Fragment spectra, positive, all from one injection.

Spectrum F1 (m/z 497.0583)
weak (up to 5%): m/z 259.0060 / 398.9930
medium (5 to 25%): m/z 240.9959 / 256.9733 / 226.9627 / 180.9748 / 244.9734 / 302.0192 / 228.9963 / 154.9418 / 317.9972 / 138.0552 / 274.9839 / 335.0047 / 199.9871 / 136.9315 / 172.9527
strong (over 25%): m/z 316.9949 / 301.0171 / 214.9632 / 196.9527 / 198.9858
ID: Likely inorganic or metal-containing ion. Retention time: 19 s.

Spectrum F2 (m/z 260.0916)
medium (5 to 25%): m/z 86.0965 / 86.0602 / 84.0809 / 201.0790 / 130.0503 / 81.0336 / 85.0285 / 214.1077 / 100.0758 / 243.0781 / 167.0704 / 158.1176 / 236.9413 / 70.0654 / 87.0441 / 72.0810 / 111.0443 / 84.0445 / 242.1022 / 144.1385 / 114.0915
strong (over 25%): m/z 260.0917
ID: Tentative formulas, best first: C14H14NO4+ 0.72. The first would be C14H13NO4 as [M+H]+. Assuming C14H14NO4+: fragments: 167.0704 C9H11O3+, 130.0503 C5H8NO3+, 111.0443 C6H7O2+, 87.0441 C4H7O2+, 86.0602 C4H8NO+, 85.0285 C4H5O2+, 84.0445 C4H6NO+, 81.0336 C5H5O+, 70.0654 C4H8N+. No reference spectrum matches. Retention time: 28 s.

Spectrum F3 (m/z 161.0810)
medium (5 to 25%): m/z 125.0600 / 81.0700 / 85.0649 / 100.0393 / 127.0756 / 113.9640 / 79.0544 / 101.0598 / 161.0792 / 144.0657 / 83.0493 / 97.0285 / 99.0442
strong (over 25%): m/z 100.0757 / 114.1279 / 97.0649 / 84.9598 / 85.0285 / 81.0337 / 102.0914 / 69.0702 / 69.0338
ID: Neutral losses: 2 H2O to 125.0600, C2H4O2 to 101.0598, CH2O2 + H2O to 97.0649. Low-mass fragments fit 127.0756 C7H11O2+, 101.0598 C5H9O2+, 100.0757 C5H10NO+, 100.0393 C4H6NO2+, 99.0442 C5H7O2+, 97.0649 C6H9O+, 85.0649 C5H9O+, 85.0285 C4H5O2+, 83.0493 C5H7O+, 81.0700 C6H9+, 69.0702 C5H9+, 69.0338 C4H5O+. No confident formula. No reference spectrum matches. Retention time: 28 s.

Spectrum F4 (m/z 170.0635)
medium (5 to 25%): m/z 142.0865 / 95.0492 [C6H7O+] / 153.0911 / 86.0965 / 127.0215 [C6H7OS+] / 152.0708 / 96.0808 [C6H10N+] / 83.0493 [C5H7O+] / 109.0649 [C7H9O+] / 107.0493 [C7H7O+] / 81.0700 [C6H9+] / 113.0599 / 111.0442 / 100.1121 / 79.0544 [C6H7+] / 70.0654 [C4H8N+] / 125.0792
strong (over 25%): m/z 124.0760 [C7H10NO+] / 97.0649 [C6H9O+] / 153.0547 / 125.0600 / 111.0806 [C7H11O+]
ID: Tentative composition C8H12NOS+. Retention time: 33 s.

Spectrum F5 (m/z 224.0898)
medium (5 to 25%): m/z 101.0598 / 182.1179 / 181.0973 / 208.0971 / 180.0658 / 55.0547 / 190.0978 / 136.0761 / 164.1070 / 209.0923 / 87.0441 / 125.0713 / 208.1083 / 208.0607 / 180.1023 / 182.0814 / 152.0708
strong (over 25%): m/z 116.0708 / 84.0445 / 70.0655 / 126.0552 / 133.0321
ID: Low-mass fragments fit 164.1070 C10H14NO+, 152.0708 C8H10NO2+, 126.0552 C6H8NO2+, 116.0708 C5H10NO2+, 101.0598 C5H9O2+, 87.0441 C4H7O2+, 84.0445 C4H6NO+, 70.0655 C4H8N+, 55.0547 C4H7+. Often a marker: 84.0445 (glutamate or glutamine fragment), 70.0655 (proline immonium); isomers are possible. No confident formula. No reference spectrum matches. Retention time: 40 s.

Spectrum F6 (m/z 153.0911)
medium (5 to 25%): m/z 153.0911 [C9H13O2+ (precursor)] / 93.0699 [C7H9+] / 109.0649 [C7H9O+] / 72.9374 / 79.0544 [C6H7+] / 95.0492 [C6H7O+] / 97.0648 [C6H9O+] / 130.0171 / 111.0442 [C6H7O2+] / 131.9745 / 67.0545 [C5H7+] / 117.0911 / 55.0183 [C3H3O+] / 125.0711 / 135.0809 [C9H11O+] / 69.0338 [C4H5O+]
strong (over 25%): m/z 59.0496 [C3H7O+] / 113.9638 / 125.0599 [C7H9O2+] / 111.0806 [C7H11O+] / 81.0700 [C6H9+] / 107.0856 [C8H11+]
ID: Ion C9H13O2+, likely [M+H]+ of C9H12O2; structure open. Retention time: 44 s.

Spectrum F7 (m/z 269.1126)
medium (5 to 25%): m/z 252.1234 / 206.0813 [C11H12NO3+] / 252.0864 [C12H14NO5+] / 138.0554 [C7H8NO2+] / 98.0602 [C5H8NO+]
strong (over 25%): m/z 140.0710 [C7H10NO2+] / 269.1111 [C12H17N2O5+ (precursor)] / 103.0390 [C4H7O3+] / 126.1280 / 70.0653 [C4H8N+] / 251.1389 / 87.0441 [C4H7O2+] / 58.0655 [C3H8N+] / 223.1075 [C11H15N2O3+] / 212.0380 / 81.0336 [C5H5O+] / 235.1174 / 251.1025 [C12H15N2O4+] / 224.0915 [C11H14NO4+] / 101.0597 [C5H9O2+] / 253.1185 / 184.0608 [C8H10NO4+]
ID: Tentative composition C12H17N2O5+. Retention time: 49 s.

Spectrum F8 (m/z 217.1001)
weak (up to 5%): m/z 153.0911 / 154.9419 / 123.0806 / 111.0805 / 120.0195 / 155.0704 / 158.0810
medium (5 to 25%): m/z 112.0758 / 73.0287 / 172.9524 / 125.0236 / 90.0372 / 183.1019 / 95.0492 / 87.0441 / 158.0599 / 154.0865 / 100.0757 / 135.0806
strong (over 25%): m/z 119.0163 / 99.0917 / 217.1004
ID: Low-mass fragments fit 154.0865 C8H12NO2+, 112.0758 C6H10NO+, 100.0757 C5H10NO+, 99.0917 C5H11N2+, 95.0492 C6H7O+, 87.0441 C4H7O2+, 73.0287 C3H5O2+. Tentative formulas, best first: C9H17N2O2S+ 0.26. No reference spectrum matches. Retention time: 63 s.

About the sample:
Species: Homo sapiens
MS platform: Q Exactive
Study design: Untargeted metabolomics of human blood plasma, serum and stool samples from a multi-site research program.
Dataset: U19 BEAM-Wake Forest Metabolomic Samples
